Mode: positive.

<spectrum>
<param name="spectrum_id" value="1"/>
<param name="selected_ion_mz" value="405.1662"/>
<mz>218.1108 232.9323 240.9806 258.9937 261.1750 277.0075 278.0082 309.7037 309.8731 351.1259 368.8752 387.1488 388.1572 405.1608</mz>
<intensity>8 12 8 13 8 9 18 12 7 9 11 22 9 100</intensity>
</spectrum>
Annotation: No confident match or formula. Elutes at 346 s.

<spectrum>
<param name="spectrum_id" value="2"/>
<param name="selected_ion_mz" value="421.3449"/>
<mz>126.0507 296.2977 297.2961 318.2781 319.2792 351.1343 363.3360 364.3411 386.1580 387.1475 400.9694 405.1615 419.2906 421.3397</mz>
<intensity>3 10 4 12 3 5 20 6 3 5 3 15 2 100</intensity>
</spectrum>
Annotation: Composition C23H46N2NaO3+; not identified further. This ion alone may not settle the call. Elutes at 349 s.

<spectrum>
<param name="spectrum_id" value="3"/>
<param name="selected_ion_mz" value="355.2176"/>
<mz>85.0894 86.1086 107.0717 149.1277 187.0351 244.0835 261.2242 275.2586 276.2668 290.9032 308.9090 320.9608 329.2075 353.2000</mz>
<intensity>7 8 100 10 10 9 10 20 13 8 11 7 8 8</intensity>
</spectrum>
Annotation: [M+H]+ of C16H34O6S; a weak lead is 2-(2-dodecoxyethoxy)ethyl hydrogen sulfate, CCCCCCCCCCCCOCCOCCOS(=O)(=O)O or something close to it. Class: Organic sulfuric acids and derivatives. This scan alone may not settle the call. (p = 0.69). Elutes at 359 s.
Ranked candidates for C16H34O6S [M+H]+: 2-(2-dodecoxyethoxy)ethyl hydrogen sulfate, CCCCCCCCCCCCOCCOCCOS(=O)(=O)O (0.69) | none of these (0.31)
Annotated peaks: m/z 107.0717 C4H11O3+ | m/z 275.2586 C16H35O3+ (loss of SO3)

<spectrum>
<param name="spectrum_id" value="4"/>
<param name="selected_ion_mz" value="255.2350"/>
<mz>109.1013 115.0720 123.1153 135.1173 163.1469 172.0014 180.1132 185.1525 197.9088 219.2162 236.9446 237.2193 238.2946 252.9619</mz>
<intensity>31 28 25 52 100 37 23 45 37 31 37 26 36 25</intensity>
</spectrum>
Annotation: Ion formula probably C16H31O2+. This scan alone may not settle the call. Some main peaks are unassigned, so the spectrum may be mixed. Elutes at 364 s.

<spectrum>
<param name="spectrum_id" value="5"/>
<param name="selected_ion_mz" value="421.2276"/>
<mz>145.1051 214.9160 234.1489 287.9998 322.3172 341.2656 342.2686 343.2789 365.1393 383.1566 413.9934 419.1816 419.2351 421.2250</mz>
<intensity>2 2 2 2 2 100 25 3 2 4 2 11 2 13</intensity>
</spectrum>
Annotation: [M+Na]+ of C18H39O7P; a weak lead is Tri(butoxyethyl)phosphate, CCCCOCCOP(=O)(OCCOCCCC)OCCOCCCC or something close to it. This scan alone may not settle the call. (p = 0.62). Elutes at 365 s.
Ranked candidates for C18H39O7P [M+Na]+: Tri(butoxyethyl)phosphate, CCCCOCCOP(=O)(OCCOCCCC)OCCOCCCC (0.45) | none of these (0.55)
Annotated peaks: m/z 341.2656 C18H38NaO4+ (loss of HPO3)

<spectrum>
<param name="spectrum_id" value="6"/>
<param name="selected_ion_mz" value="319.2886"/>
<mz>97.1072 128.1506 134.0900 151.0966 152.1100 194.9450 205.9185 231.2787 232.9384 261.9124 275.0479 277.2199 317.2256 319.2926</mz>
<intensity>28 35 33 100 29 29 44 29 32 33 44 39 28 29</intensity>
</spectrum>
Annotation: Ion formula probably C18H39O4+. This scan alone may not settle the call. Some main peaks are unassigned, so the spectrum may be mixed. Elutes at 367 s.

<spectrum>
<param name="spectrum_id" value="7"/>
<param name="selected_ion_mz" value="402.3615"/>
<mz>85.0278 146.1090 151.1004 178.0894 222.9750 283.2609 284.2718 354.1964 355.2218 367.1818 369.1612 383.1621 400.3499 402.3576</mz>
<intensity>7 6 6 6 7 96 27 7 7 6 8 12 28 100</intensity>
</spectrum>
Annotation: [M]+ of C23H48NO4; a weak lead is 2-hexadecanoyloxyethyl-bis(2-hydroxyethyl)-methylazanium, CCCCCCCCCCCCCCCC(=O)OCC[N+](C)(CCO)CCO or something close to it. This scan alone may not settle the call. (p = 0.64). Elutes at 369 s.
Ranked candidates: 2-hexadecanoyloxyethyl-bis(2-hydroxyethyl)-methylazanium, CCCCCCCCCCCCCCCC(=O)OCC[N+](C)(CCO)CCO as [M]+ (0.64) | 2-[2-[2-(methylamino)ethoxy]ethoxy]ethyl hexadecanoate, CCCCCCCCCCCCCCCC(=O)OCCOCCOCCNC as [M+H]+ (0.03) | none of these (0.33)
Annotated peaks: m/z 85.0278 C4H5O2+ | m/z 283.2609 C18H35O2+ (loss of C5H13NO2) | m/z 402.3576 C23H48NO4+ (precursor)

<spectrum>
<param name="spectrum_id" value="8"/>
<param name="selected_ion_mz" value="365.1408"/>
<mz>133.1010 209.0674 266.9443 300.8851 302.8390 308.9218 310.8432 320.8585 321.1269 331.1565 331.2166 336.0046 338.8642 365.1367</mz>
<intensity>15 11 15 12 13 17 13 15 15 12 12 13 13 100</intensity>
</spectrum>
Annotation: Composition C20H22NaO5+; not identified further. This ion alone may not settle the call. Some main peaks are unassigned, so the spectrum may be mixed. Elutes at 369 s.

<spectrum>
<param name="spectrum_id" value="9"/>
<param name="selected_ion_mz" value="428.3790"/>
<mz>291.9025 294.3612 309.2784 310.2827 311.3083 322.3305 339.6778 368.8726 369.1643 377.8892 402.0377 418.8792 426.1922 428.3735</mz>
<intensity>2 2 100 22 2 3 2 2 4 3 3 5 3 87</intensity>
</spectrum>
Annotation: Composition C25H50NO4+; not identified further. This scan alone may not settle the call. (p = 0.94). Elutes at 373 s.
Annotated peaks: m/z 309.2784 C20H37O2+ (loss of C5H13NO2) | m/z 428.3735 C25H50NO4+ (precursor)

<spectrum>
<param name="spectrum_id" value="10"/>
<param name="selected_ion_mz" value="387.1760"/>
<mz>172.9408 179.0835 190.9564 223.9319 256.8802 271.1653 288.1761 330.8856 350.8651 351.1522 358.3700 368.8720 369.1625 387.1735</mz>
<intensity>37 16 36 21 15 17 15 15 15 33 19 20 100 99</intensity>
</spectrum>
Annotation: Neutral losses: H2O to 369.1625, 2 H2O to 351.1522. Elutes at 373 s.

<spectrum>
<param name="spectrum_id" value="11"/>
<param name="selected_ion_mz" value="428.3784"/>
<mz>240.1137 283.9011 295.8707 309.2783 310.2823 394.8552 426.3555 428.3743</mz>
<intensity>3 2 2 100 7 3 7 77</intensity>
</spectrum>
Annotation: Composition C25H50NO4+; not identified further. This scan alone may not settle the call. (p = 0.96). Elutes at 374 s.
Annotated peaks: m/z 309.2783 C20H37O2+ (loss of C5H13NO2) | m/z 428.3743 C25H50NO4+ (precursor)

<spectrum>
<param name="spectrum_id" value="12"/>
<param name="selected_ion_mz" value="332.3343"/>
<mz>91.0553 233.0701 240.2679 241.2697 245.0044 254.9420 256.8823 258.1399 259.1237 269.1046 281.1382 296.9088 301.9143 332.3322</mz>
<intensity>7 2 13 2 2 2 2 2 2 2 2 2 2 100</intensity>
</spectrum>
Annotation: [M]+ of C23H42N; a weak lead is Benzyl-dimethyl-tetradecylammonium, CCCCCCCCCCCCCC[N+](C)(C)Cc1ccccc1 or something close to it. Elutes at 374 s.

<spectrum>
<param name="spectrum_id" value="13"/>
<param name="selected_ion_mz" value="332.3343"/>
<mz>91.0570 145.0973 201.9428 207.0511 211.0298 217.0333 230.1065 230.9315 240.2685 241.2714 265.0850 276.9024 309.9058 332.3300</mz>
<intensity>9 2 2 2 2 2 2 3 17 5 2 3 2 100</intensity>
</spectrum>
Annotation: [M]+ of C23H42N; a weak lead is Benzyl-dimethyl-tetradecylammonium, CCCCCCCCCCCCCC[N+](C)(C)Cc1ccccc1 or something close to it. Elutes at 377 s.

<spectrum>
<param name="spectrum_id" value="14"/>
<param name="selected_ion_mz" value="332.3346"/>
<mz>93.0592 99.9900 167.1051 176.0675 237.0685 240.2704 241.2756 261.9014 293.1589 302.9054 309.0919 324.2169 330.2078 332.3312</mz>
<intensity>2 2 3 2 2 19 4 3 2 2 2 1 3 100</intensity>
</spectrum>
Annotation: [M]+ of C23H42N; a weak lead is Benzyl-dimethyl-tetradecylammonium, CCCCCCCCCCCCCC[N+](C)(C)Cc1ccccc1 or something close to it. Elutes at 378 s.

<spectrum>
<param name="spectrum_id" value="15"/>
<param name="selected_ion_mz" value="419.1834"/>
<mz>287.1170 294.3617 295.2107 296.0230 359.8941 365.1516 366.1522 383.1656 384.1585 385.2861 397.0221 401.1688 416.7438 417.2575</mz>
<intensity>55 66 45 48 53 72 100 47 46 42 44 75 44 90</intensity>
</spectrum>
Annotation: Neutral losses: 2 H2O to 383.1656, 3 H2O to 365.1516. Elutes at 380 s.

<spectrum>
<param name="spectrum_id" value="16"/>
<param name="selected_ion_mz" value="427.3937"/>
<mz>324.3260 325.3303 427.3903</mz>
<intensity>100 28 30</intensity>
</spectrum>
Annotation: [M+H]+ of C25H50N2O3; a weak lead is carboxymethyl-dimethyl-[3-(octadecanoylamino)propyl]azanium, CCCCCCCCCCCCCCCCCC(=O)NCCC[N+](C)(C)CC(=O)[O-] or something close to it. (p = 0.69). Elutes at 387 s.
Ranked candidates for C25H50N2O3 [M+H]+: carboxymethyl-dimethyl-[3-(octadecanoylamino)propyl]azanium, CCCCCCCCCCCCCCCCCC(=O)NCCC[N+](C)(C)CC(=O)[O-] (0.69) | CC(C)CCCCCCCCCCCCCCC(=O)NCCC[N+](C)(C)CC(=O)[O-] (0.06) | none of these (0.25)
Annotated peaks: m/z 324.3260 C21H42NO+ (loss of C4H9NO2) | m/z 427.3903 C25H51N2O3+ (precursor)

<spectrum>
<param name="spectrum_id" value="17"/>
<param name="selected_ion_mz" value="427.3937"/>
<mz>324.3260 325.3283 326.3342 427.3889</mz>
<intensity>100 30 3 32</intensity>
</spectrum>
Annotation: [M+H]+ of C25H50N2O3; a weak lead is carboxymethyl-dimethyl-[3-(octadecanoylamino)propyl]azanium, CCCCCCCCCCCCCCCCCC(=O)NCCC[N+](C)(C)CC(=O)[O-] or something close to it. (p = 0.69). Elutes at 388 s.
Ranked candidates for C25H50N2O3 [M+H]+: carboxymethyl-dimethyl-[3-(octadecanoylamino)propyl]azanium, CCCCCCCCCCCCCCCCCC(=O)NCCC[N+](C)(C)CC(=O)[O-] (0.69) | CC(C)CCCCCCCCCCCCCCC(=O)NCCC[N+](C)(C)CC(=O)[O-] (0.06) | none of these (0.25)
Annotated peaks: m/z 324.3260 C21H42NO+ (loss of C4H9NO2) | m/z 427.3889 C25H51N2O3+ (precursor)

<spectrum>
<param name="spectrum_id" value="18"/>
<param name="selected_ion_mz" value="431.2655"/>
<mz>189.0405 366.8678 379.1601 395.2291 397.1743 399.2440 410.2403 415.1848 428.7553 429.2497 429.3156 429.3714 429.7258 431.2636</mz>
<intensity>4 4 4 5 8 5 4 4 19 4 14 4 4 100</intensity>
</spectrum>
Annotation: Unassigned. Elutes at 393 s.

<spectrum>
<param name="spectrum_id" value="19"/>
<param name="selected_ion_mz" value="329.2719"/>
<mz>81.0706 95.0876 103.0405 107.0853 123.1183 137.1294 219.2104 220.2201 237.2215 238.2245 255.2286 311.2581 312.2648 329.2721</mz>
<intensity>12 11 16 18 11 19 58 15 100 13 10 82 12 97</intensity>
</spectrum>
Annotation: Likely the lipid MG 16:1 (C19H36O4, [M+H]+). (p = 0.75). Elutes at 401 s.
Annotated peaks: m/z 81.0706 C6H9+ | m/z 103.0405 C4H7O3+ | m/z 107.0853 C8H11+ | m/z 123.1183 C9H15+ | m/z 219.2104 C16H27+ (loss of C3H10O4) | m/z 237.2215 C16H29O+ (loss of C3H8O3) | m/z 311.2581 C19H35O3+ (loss of H2O) | m/z 329.2721 C19H37O4+ (precursor)

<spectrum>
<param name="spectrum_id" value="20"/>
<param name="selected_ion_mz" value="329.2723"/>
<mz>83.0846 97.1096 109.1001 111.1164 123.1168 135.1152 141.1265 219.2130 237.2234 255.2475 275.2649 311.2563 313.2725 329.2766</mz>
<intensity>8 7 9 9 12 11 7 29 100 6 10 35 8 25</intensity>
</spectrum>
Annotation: Tentatively the lipid MG 16:1 (C19H36O4, [M+H]+). This scan alone may not settle the call. (p = 0.53). Elutes at 403 s.
Annotated peaks: m/z 83.0846 C6H11+ | m/z 109.1001 C8H13+ | m/z 111.1164 C8H15+ | m/z 123.1168 C9H15+ | m/z 135.1152 C10H15+ (loss of C9H22O4) | m/z 141.1265 C9H17O+ (loss of C10H20O3) | m/z 219.2130 C16H27+ (loss of C3H10O4) | m/z 237.2234 C16H29O+ (loss of C3H8O3) | m/z 311.2563 C19H35O3+ (loss of H2O)

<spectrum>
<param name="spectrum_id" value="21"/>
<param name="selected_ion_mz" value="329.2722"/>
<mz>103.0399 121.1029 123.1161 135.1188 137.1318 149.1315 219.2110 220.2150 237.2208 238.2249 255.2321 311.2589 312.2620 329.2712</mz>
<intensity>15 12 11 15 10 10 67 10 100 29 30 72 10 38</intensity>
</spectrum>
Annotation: Likely the lipid MG 16:1 (C19H36O4, [M+H]+). (p = 0.81). Elutes at 406 s.
Annotated peaks: m/z 103.0399 C4H7O3+ | m/z 121.1029 C9H13+ | m/z 123.1161 C9H15+ | m/z 135.1188 C10H15+ (loss of C9H22O4) | m/z 137.1318 C10H17+ (loss of C9H20O4) | m/z 149.1315 C11H17+ (loss of C8H20O4) | m/z 219.2110 C16H27+ (loss of C3H10O4) | m/z 237.2208 C16H29O+ (loss of C3H8O3) | m/z 255.2321 C16H31O2+ (loss of C3H6O2) | m/z 311.2589 C19H35O3+ (loss of H2O) | m/z 329.2712 C19H37O4+ (precursor)

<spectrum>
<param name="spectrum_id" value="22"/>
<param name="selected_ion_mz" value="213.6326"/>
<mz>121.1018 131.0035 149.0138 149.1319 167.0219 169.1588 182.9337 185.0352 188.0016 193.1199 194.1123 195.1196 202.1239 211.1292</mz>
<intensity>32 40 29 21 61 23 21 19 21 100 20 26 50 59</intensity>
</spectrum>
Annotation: No annotation. Elutes at 407 s.

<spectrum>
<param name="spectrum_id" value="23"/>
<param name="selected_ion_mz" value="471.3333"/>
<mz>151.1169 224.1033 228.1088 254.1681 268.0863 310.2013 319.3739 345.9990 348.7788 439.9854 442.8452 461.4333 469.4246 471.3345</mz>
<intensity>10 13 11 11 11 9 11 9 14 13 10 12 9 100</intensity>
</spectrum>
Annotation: Ion formula probably C24H48NaO7+. This ion alone may not settle the call. Elutes at 417 s.

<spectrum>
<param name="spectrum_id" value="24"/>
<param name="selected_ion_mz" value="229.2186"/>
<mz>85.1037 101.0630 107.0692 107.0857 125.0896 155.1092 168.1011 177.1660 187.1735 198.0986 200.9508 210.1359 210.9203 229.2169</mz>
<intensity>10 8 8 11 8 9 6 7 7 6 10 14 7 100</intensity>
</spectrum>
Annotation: Ion formula probably C14H29O2+. This scan alone may not settle the call. Elutes at 419 s.

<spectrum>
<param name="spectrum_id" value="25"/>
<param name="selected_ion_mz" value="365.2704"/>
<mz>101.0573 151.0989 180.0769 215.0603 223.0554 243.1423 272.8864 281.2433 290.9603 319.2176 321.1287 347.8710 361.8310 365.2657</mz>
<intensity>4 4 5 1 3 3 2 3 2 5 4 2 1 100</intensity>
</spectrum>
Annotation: Ion formula probably C20H38NaO4+. This ion alone may not settle the call. Elutes at 422 s.

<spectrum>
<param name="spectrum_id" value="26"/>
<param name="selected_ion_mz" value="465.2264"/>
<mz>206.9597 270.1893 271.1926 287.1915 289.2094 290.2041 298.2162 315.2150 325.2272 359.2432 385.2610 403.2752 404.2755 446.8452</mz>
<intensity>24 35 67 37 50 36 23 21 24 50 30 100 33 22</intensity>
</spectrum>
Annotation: Neutral losses: HPO3 to 385.2610. Elutes at 422 s.

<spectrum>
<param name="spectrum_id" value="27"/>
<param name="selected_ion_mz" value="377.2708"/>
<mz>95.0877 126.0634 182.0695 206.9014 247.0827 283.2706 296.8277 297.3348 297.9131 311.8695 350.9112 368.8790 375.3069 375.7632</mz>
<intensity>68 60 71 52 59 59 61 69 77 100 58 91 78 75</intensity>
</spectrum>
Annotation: Ion formula probably C21H38NaO4+. This ion alone may not settle the call. Elutes at 422 s.

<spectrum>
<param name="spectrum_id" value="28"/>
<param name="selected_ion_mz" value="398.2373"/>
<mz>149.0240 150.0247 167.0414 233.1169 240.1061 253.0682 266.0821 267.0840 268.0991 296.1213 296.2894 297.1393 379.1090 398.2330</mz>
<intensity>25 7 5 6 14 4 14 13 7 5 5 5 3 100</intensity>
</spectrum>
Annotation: Composition C24H32NO4+; not identified further. This scan alone may not settle the call. Elutes at 424 s.

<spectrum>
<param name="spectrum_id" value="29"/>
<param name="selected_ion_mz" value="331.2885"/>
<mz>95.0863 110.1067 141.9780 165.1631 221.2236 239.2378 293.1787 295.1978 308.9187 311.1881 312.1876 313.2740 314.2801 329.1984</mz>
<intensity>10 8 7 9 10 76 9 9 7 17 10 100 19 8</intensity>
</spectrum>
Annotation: Tentatively the lipid MG 16:0 (C19H38O4, [M+H]+). This scan alone may not settle the call. (p = 0.60). Elutes at 426 s.
Annotated peaks: m/z 95.0863 C7H11+ | m/z 165.1631 C12H21+ (loss of C7H18O4) | m/z 239.2378 C16H31O+ (loss of C3H8O3) | m/z 313.2740 C19H37O3+ (loss of H2O)

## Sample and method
Organism or sample type: Homo sapiens
Mass spectrometer: maXis
Run details: method: C18 reverse phase, ESI positive, maXis; material: facial skin swab; clinical group: healthy; extract: ethanol-water 1:1
Dataset: Shiseido skin samples
MassIVE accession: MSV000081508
